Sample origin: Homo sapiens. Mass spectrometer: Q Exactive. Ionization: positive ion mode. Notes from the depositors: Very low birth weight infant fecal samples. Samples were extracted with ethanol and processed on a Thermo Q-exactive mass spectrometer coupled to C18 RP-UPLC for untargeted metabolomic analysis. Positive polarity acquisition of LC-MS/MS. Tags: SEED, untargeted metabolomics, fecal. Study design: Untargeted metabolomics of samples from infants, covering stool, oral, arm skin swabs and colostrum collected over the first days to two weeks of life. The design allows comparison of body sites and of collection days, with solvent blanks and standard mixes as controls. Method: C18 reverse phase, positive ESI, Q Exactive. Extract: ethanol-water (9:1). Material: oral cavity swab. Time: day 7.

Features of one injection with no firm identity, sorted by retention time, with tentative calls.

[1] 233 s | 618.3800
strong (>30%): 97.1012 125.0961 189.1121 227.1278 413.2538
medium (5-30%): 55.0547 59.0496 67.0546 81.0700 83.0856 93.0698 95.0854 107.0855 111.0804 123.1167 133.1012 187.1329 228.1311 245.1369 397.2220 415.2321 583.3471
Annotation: Best ion formula, uncertain: C31H56NO11+.
Peaks:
m/z 583.3471 C31H51O10+
m/z 415.2321 C21H35O8+
m/z 413.2538 C22H37O7+
m/z 397.2220 C21H33O7+
m/z 245.1369 C12H21O5+
m/z 227.1278 C12H19O4+
m/z 189.1121 C9H17O4+
m/z 187.1329 C10H19O3+
m/z 123.1167 C9H15+
m/z 111.0804 C7H11O+
m/z 107.0855 C8H11+
m/z 97.1012 C7H13+
m/z 95.0854 C7H11+
m/z 93.0698 C7H9+
m/z 83.0856 C6H11+
m/z 81.0700 C6H9+
m/z 67.0546 C5H7+
m/z 59.0496 C3H7O+
m/z 55.0547 C4H7+

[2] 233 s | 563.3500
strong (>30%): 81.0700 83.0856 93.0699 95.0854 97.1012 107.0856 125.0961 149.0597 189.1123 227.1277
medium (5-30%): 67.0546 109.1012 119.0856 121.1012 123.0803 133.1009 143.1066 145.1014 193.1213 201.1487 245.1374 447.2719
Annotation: Tentative formulas, best first: C32H52O6P+ (score 0.36, explains 100%). Low-mass fragments fit 145.1014 C11H13+, 119.0856 C9H11+, 109.1012 C8H13+, 107.0856 C8H11+, 97.1012 C7H13+, 95.0854 C7H11+, 93.0699 C7H9+, 83.0856 C6H11+, 81.0700 C6H9+, 67.0546 C5H7+.

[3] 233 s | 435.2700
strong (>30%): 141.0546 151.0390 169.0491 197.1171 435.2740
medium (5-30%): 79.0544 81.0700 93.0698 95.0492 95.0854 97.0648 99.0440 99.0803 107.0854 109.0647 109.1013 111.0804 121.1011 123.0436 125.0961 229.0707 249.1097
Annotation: Best ion formula, uncertain: C23H40NaO6+. This ion alone may not settle the call. (p = 0.84).
Peaks:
m/z 435.2740 C23H40NaO6+ (precursor)
m/z 249.1097 C12H18NaO4+
m/z 229.0707 C10H13O6+
m/z 197.1171 C11H17O3+
m/z 169.0491 C8H9O4+
m/z 151.0390 C8H7O3+
m/z 141.0546 C7H9O3+
m/z 123.0436 C7H7O2+
m/z 111.0804 C7H11O+
m/z 109.1013 C8H13+
m/z 109.0647 C7H9O+
m/z 107.0854 C8H11+
m/z 99.0803 C6H11O+
m/z 99.0440 C5H7O2+
m/z 97.0648 C6H9O+
m/z 95.0854 C7H11+
m/z 95.0492 C6H7O+
m/z 93.0698 C7H9+
m/z 81.0700 C6H9+
m/z 79.0544 C6H7+

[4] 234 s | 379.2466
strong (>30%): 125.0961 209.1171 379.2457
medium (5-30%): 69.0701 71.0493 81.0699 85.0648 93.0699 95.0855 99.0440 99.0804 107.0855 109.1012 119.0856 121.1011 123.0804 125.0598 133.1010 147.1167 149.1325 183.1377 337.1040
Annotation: C22H35O5+; most likely C22H34O5 as [M+H]+. No structure assigned. A better scan would help confirm this. (p = 0.74).
Peaks:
m/z 379.2457 C22H35O5+ (precursor)
m/z 209.1171 C12H17O3+
m/z 183.1377 C11H19O2+
m/z 149.1325 C11H17+
m/z 147.1167 C11H15+
m/z 125.0598 C7H9O2+
m/z 119.0856 C9H11+
m/z 109.1012 C8H13+
m/z 107.0855 C8H11+
m/z 99.0804 C6H11O+
m/z 99.0440 C5H7O2+
m/z 95.0855 C7H11+
m/z 93.0699 C7H9+
m/z 85.0648 C5H9O+
m/z 81.0699 C6H9+
m/z 71.0493 C4H7O+
m/z 69.0701 C5H9+

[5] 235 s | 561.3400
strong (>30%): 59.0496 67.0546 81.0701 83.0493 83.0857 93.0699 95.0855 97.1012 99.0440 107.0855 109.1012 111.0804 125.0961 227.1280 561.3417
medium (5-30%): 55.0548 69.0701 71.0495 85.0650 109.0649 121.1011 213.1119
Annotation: C30H50NaO8+; most likely C30H50O8 as [M+Na]+. No structure assigned. A better scan would help confirm this. (p = 0.84).
Peaks:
m/z 561.3417 C30H50NaO8+ (precursor)
m/z 227.1280 C12H19O4+
m/z 213.1119 C11H17O4+
m/z 111.0804 C7H11O+
m/z 109.1012 C8H13+
m/z 109.0649 C7H9O+
m/z 107.0855 C8H11+
m/z 99.0440 C5H7O2+
m/z 97.1012 C7H13+
m/z 95.0855 C7H11+
m/z 93.0699 C7H9+
m/z 85.0650 C5H9O+
m/z 83.0857 C6H11+
m/z 83.0493 C5H7O+
m/z 81.0701 C6H9+
m/z 71.0495 C4H7O+
m/z 69.0701 C5H9+
m/z 67.0546 C5H7+
m/z 59.0496 C3H7O+
m/z 55.0548 C4H7+

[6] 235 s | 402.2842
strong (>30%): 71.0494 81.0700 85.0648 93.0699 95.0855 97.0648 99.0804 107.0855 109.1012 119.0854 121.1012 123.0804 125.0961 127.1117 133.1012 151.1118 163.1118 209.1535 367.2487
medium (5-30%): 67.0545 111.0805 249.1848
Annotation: C21H40NO6+; most likely C21H36O6 as [M+NH4]+. No structure assigned. (p = 0.82).
Possible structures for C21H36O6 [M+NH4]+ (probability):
CCC1OC(=O)C(C)C(=O)C(C)C(O)C(C)CC(C)C(=O)C(C)C(O)C1C, p=0.14
CCCC1OC(=O)C(C)C(O)C(C)C(=O)C(C)CCC(=O)C(C)C(O)C1C, p=0.09
something else, p=0.77
Peaks:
m/z 367.2487 C21H35O5+
m/z 209.1535 C13H21O2+
m/z 163.1118 C11H15O+
m/z 151.1118 C10H15O+
m/z 127.1117 C8H15O+
m/z 119.0854 C9H11+
m/z 111.0805 C7H11O+
m/z 109.1012 C8H13+
m/z 107.0855 C8H11+
m/z 99.0804 C6H11O+
m/z 97.0648 C6H9O+
m/z 95.0855 C7H11+
m/z 93.0699 C7H9+
m/z 85.0648 C5H9O+
m/z 81.0700 C6H9+
m/z 71.0494 C4H7O+
m/z 67.0545 C5H7+

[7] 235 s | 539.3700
strong (>30%): 59.0496 71.0495 81.0700 93.0699 95.0855 99.0441 107.0855 109.0647 109.1011 119.0855 121.1012 123.0804 125.0961 127.1117 133.1012 143.1066 147.1166 149.0596 149.0962 151.1117 153.0910 209.1533
Annotation: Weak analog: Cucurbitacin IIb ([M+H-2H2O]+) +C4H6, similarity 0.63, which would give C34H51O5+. Tentative formulas, best first: C27H56O8P+ (score 0.20, explains 100%); C29H51N2O7+ (score 0.15, explains 100%); C34H51O5+ (score 0.09, explains 100%). Low-mass fragments fit 147.1166 C11H15+, 119.0855 C9H11+, 109.1011 C8H13+, 107.0855 C8H11+, 95.0855 C7H11+, 93.0699 C7H9+, 81.0700 C6H9+, 71.0495 C4H7O+, 59.0496 C3H7O+.

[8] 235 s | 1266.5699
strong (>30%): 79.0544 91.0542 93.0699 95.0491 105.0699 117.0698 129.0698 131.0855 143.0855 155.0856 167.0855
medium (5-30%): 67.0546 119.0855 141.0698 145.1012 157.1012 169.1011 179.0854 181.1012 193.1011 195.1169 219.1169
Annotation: Low-mass fragments fit 169.1011 C13H13+, 157.1012 C12H13+, 155.0856 C12H11+, 145.1012 C11H13+, 143.0855 C11H11+, 141.0698 C11H9+, 131.0855 C10H11+, 129.0698 C10H9+, 119.0855 C9H11+, 117.0698 C9H9+, 105.0699 C8H9+, 93.0699 C7H9+, 91.0542 C7H7+, 79.0544 C6H7+, 67.0546 C5H7+. Commonly read as 91.0542 (benzyl or tropylium), though other structures fit.

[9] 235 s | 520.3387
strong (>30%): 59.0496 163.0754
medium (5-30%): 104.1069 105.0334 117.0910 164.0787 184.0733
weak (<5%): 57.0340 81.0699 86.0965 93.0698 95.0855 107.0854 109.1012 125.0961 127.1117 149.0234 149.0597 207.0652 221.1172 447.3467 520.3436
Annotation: Best ion formula, uncertain: C26H51NO7P+. (p = 0.59).
Peaks:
m/z 520.3436 C26H51NO7P+ (precursor)
m/z 184.0733 C5H15NO4P+
m/z 163.0754 C10H11O2+
m/z 149.0597 C9H9O2+
m/z 149.0234 C8H5O3+
m/z 117.0910 C6H13O2+
m/z 105.0334 C7H5O+
m/z 104.1069 C5H14NO+
m/z 86.0965 C5H12N+
m/z 59.0496 C3H7O+

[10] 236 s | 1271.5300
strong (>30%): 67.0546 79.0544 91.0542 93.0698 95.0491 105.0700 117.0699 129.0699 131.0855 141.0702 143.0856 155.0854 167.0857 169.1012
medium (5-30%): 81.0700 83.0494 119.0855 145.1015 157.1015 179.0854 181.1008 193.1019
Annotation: Low-mass fragments fit 169.1012 C13H13+, 157.1015 C12H13+, 155.0854 C12H11+, 145.1015 C11H13+, 143.0856 C11H11+, 141.0702 C11H9+, 131.0855 C10H11+, 129.0699 C10H9+, 119.0855 C9H11+, 117.0699 C9H9+, 105.0700 C8H9+, 93.0698 C7H9+, 91.0542 C7H7+, 81.0700 C6H9+, 79.0544 C6H7+, 67.0546 C5H7+. Commonly read as 91.0542 (benzyl or tropylium), though other structures fit.

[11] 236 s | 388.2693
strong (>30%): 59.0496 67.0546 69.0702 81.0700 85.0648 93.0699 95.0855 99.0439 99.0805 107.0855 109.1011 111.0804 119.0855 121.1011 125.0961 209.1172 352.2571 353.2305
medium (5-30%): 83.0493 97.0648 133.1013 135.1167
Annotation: C20H38NO6+; most likely C20H34O6 as [M+NH4]+. No structure assigned. (p = 0.83).
Possible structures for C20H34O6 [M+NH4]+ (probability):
C=C1CC(C)C(O)C(C)C(O)C(C)C(=O)OC(C)C(C)C(O)C(C)C1=O, p=0.11
CCC1OC(=O)C(C)C(=O)C(C)C(O)C(C)CCC(=O)C(C)C(O)C1C, p=0.07
something else, p=0.82
Peaks:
m/z 353.2305 C20H33O5+
m/z 209.1172 C12H17O3+
m/z 135.1167 C10H15+
m/z 119.0855 C9H11+
m/z 111.0804 C7H11O+
m/z 109.1011 C8H13+
m/z 107.0855 C8H11+
m/z 99.0805 C6H11O+
m/z 99.0439 C5H7O2+
m/z 97.0648 C6H9O+
m/z 95.0855 C7H11+
m/z 93.0699 C7H9+
m/z 85.0648 C5H9O+
m/z 83.0493 C5H7O+
m/z 81.0700 C6H9+
m/z 69.0702 C5H9+
m/z 67.0546 C5H7+
m/z 59.0496 C3H7O+

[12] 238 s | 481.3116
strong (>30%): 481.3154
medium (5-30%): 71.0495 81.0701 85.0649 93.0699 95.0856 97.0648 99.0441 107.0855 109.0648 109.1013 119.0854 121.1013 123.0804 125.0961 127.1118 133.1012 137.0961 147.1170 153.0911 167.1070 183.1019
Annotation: Best ion formula, uncertain: C23H47NO7P+. Likely class: Glycerophospholipids. The selected precursor is its M+1 isotope peak. (p = 0.85)

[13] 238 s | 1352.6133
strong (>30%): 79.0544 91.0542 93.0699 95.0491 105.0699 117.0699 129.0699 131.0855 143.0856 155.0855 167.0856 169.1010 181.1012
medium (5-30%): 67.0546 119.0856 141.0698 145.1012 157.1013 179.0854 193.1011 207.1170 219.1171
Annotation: Low-mass fragments fit 169.1010 C13H13+, 157.1013 C12H13+, 155.0855 C12H11+, 145.1012 C11H13+, 143.0856 C11H11+, 141.0698 C11H9+, 131.0855 C10H11+, 129.0699 C10H9+, 119.0856 C9H11+, 117.0699 C9H9+, 105.0699 C8H9+, 93.0699 C7H9+, 91.0542 C7H7+, 79.0544 C6H7+, 67.0546 C5H7+. Commonly read as 91.0542 (benzyl or tropylium), though other structures fit.

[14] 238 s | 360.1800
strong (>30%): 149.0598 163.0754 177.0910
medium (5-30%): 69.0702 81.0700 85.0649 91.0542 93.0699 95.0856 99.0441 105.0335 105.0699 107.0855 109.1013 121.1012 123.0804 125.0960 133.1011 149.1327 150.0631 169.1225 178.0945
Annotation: C20H26NO5+; most likely C20H22O5 as [M+NH4]+. No structure assigned. (p = 0.86).
Possible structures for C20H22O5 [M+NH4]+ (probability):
Di(propylene glycol) dibenzoate, CC(COCC(C)OC(=O)c1ccccc1)OC(=O)c1ccccc1, p=0.05
O=C(CCc1ccccc1)OCCOCCOC(=O)c1ccccc1 (in silico), p=0.05
something else, p=0.90
Peaks:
m/z 177.0910 C11H13O2+
m/z 169.1225 C10H17O2+
m/z 163.0754 C10H11O2+
m/z 149.1327 C11H17+
m/z 149.0598 C9H9O2+
m/z 109.1013 C8H13+
m/z 107.0855 C8H11+
m/z 105.0699 C8H9+
m/z 105.0335 C7H5O+
m/z 99.0441 C5H7O2+
m/z 95.0856 C7H11+
m/z 93.0699 C7H9+
m/z 91.0542 C7H7+
m/z 85.0649 C5H9O+
m/z 81.0700 C6H9+
m/z 69.0702 C5H9+

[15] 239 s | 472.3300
strong (>30%): 69.0703 81.0700 93.0699 95.0855 97.0648 99.0803 107.0856 109.0649 109.1012 111.0805 121.1012 125.0961 277.2158 295.2264
medium (5-30%): 83.0857 85.0648 99.0441 119.0855 123.0803 125.0597 127.1117 133.1013
Annotation: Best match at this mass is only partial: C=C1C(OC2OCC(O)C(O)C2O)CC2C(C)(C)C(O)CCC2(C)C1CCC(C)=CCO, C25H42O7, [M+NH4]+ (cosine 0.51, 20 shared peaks). Low-mass fragments fit 119.0855 C9H11+, 109.1012 C8H13+, 107.0856 C8H11+, 95.0855 C7H11+, 93.0699 C7H9+, 83.0857 C6H11+, 81.0700 C6H9+, 69.0703 C5H9+.

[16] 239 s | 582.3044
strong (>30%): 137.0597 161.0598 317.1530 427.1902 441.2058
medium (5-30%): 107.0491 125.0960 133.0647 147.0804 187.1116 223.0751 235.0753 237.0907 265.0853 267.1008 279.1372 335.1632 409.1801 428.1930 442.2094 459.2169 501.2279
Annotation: C33H44NO8+; most likely C33H40O8 as [M+NH4]+. No structure assigned. (p = 0.92).
Peaks:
m/z 501.2279 C31H33O6+
m/z 335.1632 C22H23O3+
m/z 317.1530 C22H21O2+
m/z 279.1372 C19H19O2+
m/z 267.1008 C17H15O3+
m/z 265.0853 C17H13O3+
m/z 237.0907 C16H13O2+
m/z 235.0753 C16H11O2+
m/z 223.0751 C15H11O2+
m/z 187.1116 C13H15O+
m/z 161.0598 C10H9O2+
m/z 147.0804 C10H11O+
m/z 137.0597 C8H9O2+
m/z 133.0647 C9H9O+
m/z 107.0491 C7H7O+

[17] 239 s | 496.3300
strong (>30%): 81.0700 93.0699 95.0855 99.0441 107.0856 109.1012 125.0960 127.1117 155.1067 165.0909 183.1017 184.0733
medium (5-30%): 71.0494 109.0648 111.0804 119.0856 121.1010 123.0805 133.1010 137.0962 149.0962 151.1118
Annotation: Tentative formulas, best first: C24H50NO7S+ (score 0.15, explains 100%). Low-mass fragments fit 119.0856 C9H11+, 109.1012 C8H13+, 107.0856 C8H11+, 95.0855 C7H11+, 93.0699 C7H9+, 81.0700 C6H9+.

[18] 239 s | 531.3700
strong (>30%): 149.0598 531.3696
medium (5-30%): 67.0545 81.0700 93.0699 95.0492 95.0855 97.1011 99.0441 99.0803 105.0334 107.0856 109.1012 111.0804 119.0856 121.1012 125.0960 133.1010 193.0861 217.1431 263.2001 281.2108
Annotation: Tentative formulas, best first: C32H51O6+ (score 0.27, explains 100%). Low-mass fragments fit 119.0856 C9H11+, 109.1012 C8H13+, 107.0856 C8H11+, 97.1011 C7H13+, 95.0855 C7H11+, 93.0699 C7H9+, 81.0700 C6H9+, 67.0545 C5H7+.

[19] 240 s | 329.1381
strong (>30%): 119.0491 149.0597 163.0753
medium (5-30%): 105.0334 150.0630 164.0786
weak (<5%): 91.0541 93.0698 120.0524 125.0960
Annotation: [M+H]+ of C19H20O5; best candidate, uncertain: 2-(2-benzoyloxyethoxy)ethyl 4-methylbenzoate, Cc1ccc(C(=O)OCCOCCOC(=O)c2ccccc2)cc1. Likely class: Benzene and substituted derivatives. (p = 0.62).
Possible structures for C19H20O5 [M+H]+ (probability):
2-(2-benzoyloxyethoxy)ethyl 4-methylbenzoate, Cc1ccc(C(=O)OCCOCCOC(=O)c2ccccc2)cc1, p=0.62
something else, p=0.38
Peaks:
m/z 163.0753 C10H11O2+
m/z 149.0597 C9H9O2+
m/z 119.0491 C8H7O+
m/z 105.0334 C7H5O+

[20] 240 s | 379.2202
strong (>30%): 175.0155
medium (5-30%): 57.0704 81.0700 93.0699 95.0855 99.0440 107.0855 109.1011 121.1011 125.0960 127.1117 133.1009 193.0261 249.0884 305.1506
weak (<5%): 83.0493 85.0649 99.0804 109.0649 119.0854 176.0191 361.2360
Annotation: Low-mass fragments fit 109.1011 C8H13+, 107.0855 C8H11+, 95.0855 C7H11+, 93.0699 C7H9+, 81.0700 C6H9+, 57.0704 C4H9+.

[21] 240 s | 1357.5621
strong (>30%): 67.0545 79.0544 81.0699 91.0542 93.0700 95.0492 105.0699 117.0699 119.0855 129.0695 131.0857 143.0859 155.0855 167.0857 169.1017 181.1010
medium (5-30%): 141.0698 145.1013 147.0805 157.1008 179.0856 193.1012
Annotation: Low-mass fragments fit 169.1017 C13H13+, 157.1008 C12H13+, 155.0855 C12H11+, 145.1013 C11H13+, 143.0859 C11H11+, 141.0698 C11H9+, 131.0857 C10H11+, 129.0695 C10H9+, 119.0855 C9H11+, 117.0699 C9H9+, 105.0699 C8H9+, 93.0700 C7H9+, 91.0542 C7H7+, 81.0699 C6H9+, 79.0544 C6H7+, 67.0545 C5H7+. Commonly read as 91.0542 (benzyl or tropylium), though other structures fit.

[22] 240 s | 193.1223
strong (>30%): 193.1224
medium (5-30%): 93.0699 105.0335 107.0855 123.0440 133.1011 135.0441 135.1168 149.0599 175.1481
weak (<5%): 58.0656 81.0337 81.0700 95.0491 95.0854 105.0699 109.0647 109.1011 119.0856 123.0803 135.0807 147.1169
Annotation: C12H17O2+; most likely C12H16O2 as [M+H]+. No structure assigned. (p = 0.80).
Peaks:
m/z 193.1224 C12H17O2+ (precursor)
m/z 149.0599 C9H9O2+
m/z 147.1169 C11H15+
m/z 135.1168 C10H15+
m/z 135.0441 C8H7O2+
m/z 123.0440 C7H7O2+
m/z 119.0856 C9H11+
m/z 109.1011 C8H13+
m/z 109.0647 C7H9O+
m/z 107.0855 C8H11+
m/z 105.0699 C8H9+
m/z 105.0335 C7H5O+
m/z 95.0854 C7H11+
m/z 95.0491 C6H7O+
m/z 93.0699 C7H9+
m/z 81.0700 C6H9+
m/z 81.0337 C5H5O+
